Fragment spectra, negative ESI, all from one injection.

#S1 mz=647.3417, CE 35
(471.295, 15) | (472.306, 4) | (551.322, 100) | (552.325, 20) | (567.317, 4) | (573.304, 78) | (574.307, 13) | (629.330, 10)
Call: Best ion formula, uncertain: C33H52NaO11-. Another ion of the same compound would help confirm this. Estimated probability 0.88.
Annotated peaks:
- 567.317: C30H47O10-
- 573.304: C30H46NaO9-
- 629.330: C33H50NaO10-

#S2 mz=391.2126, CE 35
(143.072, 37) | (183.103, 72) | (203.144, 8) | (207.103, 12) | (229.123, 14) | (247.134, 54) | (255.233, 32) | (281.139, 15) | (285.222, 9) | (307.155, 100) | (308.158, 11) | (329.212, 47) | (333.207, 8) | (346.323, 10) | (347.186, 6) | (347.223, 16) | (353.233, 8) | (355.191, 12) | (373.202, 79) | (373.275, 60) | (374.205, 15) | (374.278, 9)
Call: Ion C22H31O6-, likely [M-H]- of C22H32O6; structure open. Estimated probability 0.88.
Annotated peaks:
- 143.072: C7H11O3-
- 183.103: C10H15O3-
- 203.144: C14H19O-
- 207.103: C12H15O3-
- 229.123: C15H17O2-
- 247.134: C15H19O3-
- 281.139: C15H21O5-
- 285.222: C20H29O-
- 307.155: C17H23O5-
- 329.212: C21H29O3-
- 333.207: C20H29O4-
- 347.186: C20H27O5-
- 347.223: C21H31O4-
- 355.191: C22H27O4-
- 373.202: C22H29O5-

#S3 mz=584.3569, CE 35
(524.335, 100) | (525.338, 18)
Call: Ion C27H55NO10P-, likely [M+CH3COO]- of C25H52NO8P; structure open. Another ion of the same compound would help confirm this. Estimated probability 0.85.
Annotated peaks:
- 524.335: C25H51NO8P-

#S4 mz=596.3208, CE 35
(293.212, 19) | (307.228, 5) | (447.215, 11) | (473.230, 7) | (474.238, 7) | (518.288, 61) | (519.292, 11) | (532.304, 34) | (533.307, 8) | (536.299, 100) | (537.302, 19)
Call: A weak lead: LPC 18:2;O2, C26H50NO9P, [M+HCOO]-. Estimated probability 0.58.
Annotated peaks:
- 293.212: C18H29O3-
- 307.228: C19H31O3-
- 447.215: C21H36O8P-
- 518.288: C25H45NO8P-
- 532.304: C26H47NO8P-
- 536.299: C25H47NO9P-

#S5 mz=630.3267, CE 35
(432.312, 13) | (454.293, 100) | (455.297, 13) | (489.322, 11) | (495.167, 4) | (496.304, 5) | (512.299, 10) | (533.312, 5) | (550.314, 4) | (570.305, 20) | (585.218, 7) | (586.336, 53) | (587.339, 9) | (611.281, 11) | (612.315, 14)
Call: Best ion formula, uncertain: C32H49NNaO10-. Another ion of the same compound would help confirm this. Estimated probability 0.88.
Annotated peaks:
- 432.312: C26H42NO4-
- 454.293: C26H41NNaO4-
- 489.322: C29H45O6-
- 496.304: C28H43NNaO5-
- 512.299: C28H43NNaO6-
- 533.312: C30H45O8-
- 550.314: C31H45NNaO6-
- 570.305: C30H45NNaO8-
- 586.336: C31H49NNaO8-
- 612.315: C32H47NNaO9-

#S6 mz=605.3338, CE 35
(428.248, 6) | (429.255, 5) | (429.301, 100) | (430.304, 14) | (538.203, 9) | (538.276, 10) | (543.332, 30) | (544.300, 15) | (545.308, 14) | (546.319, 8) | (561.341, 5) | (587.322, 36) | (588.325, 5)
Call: Best ion formula, uncertain: C33H49O10-. Estimated probability 0.85.
Annotated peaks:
- 429.301: C27H41O4-
- 543.332: C32H47O7-
- 587.322: C33H47O9-

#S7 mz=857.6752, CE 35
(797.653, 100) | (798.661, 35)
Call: A weak lead: SM 41:2;O2, C46H91N2O6P, [M+CH3COO]-. Estimated probability 0.65.
Annotated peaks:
- 797.653: C46H90N2O6P-

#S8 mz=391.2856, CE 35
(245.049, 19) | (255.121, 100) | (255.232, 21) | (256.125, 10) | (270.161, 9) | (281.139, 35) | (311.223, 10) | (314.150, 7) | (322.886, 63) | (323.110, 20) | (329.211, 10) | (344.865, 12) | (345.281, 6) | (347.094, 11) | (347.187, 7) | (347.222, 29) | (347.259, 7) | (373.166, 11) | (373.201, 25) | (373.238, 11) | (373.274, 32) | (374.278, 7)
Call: Best ion formula, uncertain: C24H39O4-. Some main peaks are unassigned, so the spectrum may be mixed.

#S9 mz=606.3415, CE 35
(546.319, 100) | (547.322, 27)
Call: Best ion formula, uncertain: C33H49O10-. What was isolated is the M+1 isotope of that ion. Estimated probability 0.69.

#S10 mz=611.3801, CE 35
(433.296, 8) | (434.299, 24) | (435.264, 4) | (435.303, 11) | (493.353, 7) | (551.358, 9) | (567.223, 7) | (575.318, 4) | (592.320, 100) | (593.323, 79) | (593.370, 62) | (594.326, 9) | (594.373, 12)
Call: Best ion formula, uncertain: C33H55O10-. This scan alone may not settle the call. Some main peaks are unassigned, so the spectrum may be mixed.

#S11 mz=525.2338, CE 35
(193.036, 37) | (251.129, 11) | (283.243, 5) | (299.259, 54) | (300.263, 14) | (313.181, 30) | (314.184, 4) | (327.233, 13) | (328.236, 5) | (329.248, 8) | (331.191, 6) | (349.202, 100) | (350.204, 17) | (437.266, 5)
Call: Best ion formula, uncertain: C26H37O11-. Estimated probability 0.56.
Annotated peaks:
- 193.036: C6H9O7-
- 251.129: C14H19O4-
- 283.243: C21H31-
- 313.181: C20H25O3-
- 327.233: C22H31O2-
- 329.248: C22H33O2-
- 331.191: C20H27O4-
- 349.202: C20H29O5-

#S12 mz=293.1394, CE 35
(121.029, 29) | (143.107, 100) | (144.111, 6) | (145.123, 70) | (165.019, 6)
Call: [M-H]- of C16H22O5; a weak lead is Mono(2-ethyl-5-hydroxyhexyl)phthalate, CCC(CCC(C)O)COC(=O)c1ccccc1C(=O)O or something close to it. Estimated probability 0.63.
Structure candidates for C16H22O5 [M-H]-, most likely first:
- Mono(2-ethyl-5-hydroxyhexyl)phthalate, CCC(CCC(C)O)COC(=O)c1ccccc1C(=O)O, p=0.08
- 2-(2-ethyl-4-hydroxyhexoxy)carbonylbenzoic acid, CCC(O)CC(CC)COC(=O)c1ccccc1C(=O)O, p=0.06
- something else, p=0.86
Annotated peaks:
- 121.029: C7H5O2-
- 143.107: C8H15O2-
- 145.123: C8H17O2-
- 165.019: C8H5O4-

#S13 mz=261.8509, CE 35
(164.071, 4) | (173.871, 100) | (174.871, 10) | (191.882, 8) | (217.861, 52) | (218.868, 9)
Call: Likely inorganic or metal-containing ion. Estimated probability 0.80.

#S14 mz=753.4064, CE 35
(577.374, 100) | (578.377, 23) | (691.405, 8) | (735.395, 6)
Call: Best ion formula, uncertain: C39H61O14-. Estimated probability 0.70.
Annotated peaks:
- 577.374: C33H53O8-
- 691.405: C38H59O11-
- 735.395: C39H59O13-

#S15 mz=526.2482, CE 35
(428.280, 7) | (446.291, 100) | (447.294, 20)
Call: Ion C26H40NO8S-, likely [M-H]- of C26H41NO8S; structure open. Estimated probability 0.72.
Structure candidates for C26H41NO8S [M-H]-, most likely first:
- CC(CCC(=O)NCC(=O)O)C1CCC2C3C(O)C=C4CC(OS(=O)(=O)O)CCC4(C)C3CCC12C, p=0.11
- something else, p=0.89
Annotated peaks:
- 428.280: C26H38NO4-
- 446.291: C26H40NO5-

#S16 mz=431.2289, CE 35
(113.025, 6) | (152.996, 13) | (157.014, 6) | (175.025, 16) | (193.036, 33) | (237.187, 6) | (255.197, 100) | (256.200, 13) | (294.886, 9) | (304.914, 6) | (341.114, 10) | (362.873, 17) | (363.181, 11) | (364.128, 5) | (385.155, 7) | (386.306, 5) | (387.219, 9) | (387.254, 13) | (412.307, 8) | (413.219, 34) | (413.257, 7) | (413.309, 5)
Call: Best ion formula, uncertain: C21H35O9-. Estimated probability 0.81.
Annotated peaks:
- 113.025: C5H5O3-
- 157.014: C6H5O5-
- 175.025: C6H7O6-
- 193.036: C6H9O7-
- 237.187: C15H25O2-
- 255.197: C15H27O3-
- 363.181: C20H27O6-
- 413.219: C21H33O8-

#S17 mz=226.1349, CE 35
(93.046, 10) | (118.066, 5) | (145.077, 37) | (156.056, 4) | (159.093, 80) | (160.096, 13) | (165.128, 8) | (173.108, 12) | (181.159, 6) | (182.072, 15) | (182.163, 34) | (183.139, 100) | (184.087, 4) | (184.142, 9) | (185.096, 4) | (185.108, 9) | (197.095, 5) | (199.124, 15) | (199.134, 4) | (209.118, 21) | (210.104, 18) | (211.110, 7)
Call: Ion C14H16N3-, likely [M-H]- of C14H17N3; structure open. Estimated probability 0.81.
Annotated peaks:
- 93.046: C5H5N2-
- 118.066: C8H8N-
- 145.077: C9H9N2-
- 156.056: C9H6N3-
- 159.093: C10H11N2-
- 173.108: C11H13N2-
- 182.072: C11H8N3-
- 184.087: C11H10N3-
- 185.108: C12H13N2-
- 199.124: C13H15N2-
- 210.104: C13H12N3-

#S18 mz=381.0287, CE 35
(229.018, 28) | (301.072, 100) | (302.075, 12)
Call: Ion C16H13O9S-, likely [M-H]- of C16H14O9S; structure open. Estimated probability 0.71.
Structure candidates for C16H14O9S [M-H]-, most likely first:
- hesperetin 3'-O-sulfate, COc1ccc(C2CC(=O)c3c(O)cc(O)cc3O2)cc1OS(=O)(=O)O, p=0.18
- Hesperetin 7-sulfate, COc1ccc(C2CC(=O)c3c(O)cc(OS(=O)(=O)O)cc3O2)cc1O, p=0.06
- something else, p=0.76
Annotated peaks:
- 229.018: C9H9O5S-
- 301.072: C16H13O6-

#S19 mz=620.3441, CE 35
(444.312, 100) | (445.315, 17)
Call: Best ion formula, uncertain: C33H50NO10-. Estimated probability 0.89.
Annotated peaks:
- 444.312: C27H42NO4-

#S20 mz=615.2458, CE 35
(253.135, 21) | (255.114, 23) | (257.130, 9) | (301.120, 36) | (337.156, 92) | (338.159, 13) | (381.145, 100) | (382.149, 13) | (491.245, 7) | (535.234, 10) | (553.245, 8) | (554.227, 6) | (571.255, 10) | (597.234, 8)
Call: Ion C33H35N4O8-, likely [M-H]- of C33H36N4O8; structure open. Class: Tetrapyrroles and derivatives. Estimated probability 0.89.
Annotated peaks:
- 253.135: C16H17N2O-
- 255.114: C15H15N2O2-
- 257.130: C15H17N2O2-
- 301.120: C16H17N2O4-
- 337.156: C20H21N2O3-
- 381.145: C21H21N2O5-
- 553.245: C32H33N4O5-
- 571.255: C32H35N4O6-
- 597.234: C33H33N4O7-

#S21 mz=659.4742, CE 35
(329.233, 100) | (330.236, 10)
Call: Best ion formula, uncertain: C36H67O10-. Estimated probability 0.66.
Annotated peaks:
- 329.233: C18H33O5-

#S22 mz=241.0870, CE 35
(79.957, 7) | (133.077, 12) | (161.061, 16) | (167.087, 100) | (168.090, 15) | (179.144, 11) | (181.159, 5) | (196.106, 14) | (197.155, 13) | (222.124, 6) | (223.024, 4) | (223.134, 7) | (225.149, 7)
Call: Best ion formula, uncertain: C15H13O3-. Estimated probability 0.63.
Annotated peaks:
- 161.061: C10H9O2-
- 167.087: C13H11-
